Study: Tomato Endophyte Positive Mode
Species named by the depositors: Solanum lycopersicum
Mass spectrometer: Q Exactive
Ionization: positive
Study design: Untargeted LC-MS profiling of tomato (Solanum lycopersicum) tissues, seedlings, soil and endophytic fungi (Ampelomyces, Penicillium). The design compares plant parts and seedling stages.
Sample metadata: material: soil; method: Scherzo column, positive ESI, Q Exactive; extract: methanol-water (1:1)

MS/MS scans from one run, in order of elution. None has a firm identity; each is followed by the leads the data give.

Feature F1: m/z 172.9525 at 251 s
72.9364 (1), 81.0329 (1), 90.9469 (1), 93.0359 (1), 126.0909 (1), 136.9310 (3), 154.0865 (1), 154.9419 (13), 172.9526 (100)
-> Likely iron adduct ion: FeC2H3N3O3+.

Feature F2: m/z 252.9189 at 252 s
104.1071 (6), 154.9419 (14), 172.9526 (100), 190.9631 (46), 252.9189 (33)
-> Likely inorganic or metal-containing ion.

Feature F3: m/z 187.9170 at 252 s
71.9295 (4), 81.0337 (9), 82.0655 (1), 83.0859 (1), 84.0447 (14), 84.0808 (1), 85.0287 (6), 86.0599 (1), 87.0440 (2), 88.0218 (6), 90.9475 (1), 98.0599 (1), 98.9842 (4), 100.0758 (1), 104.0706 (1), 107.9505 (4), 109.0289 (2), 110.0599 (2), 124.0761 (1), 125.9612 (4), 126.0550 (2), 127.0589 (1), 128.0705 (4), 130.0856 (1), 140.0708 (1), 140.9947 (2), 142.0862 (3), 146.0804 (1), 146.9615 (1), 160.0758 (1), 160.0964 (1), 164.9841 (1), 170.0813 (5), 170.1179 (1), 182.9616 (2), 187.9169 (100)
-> Losses from the precursor: HPO3 to 107.9505.
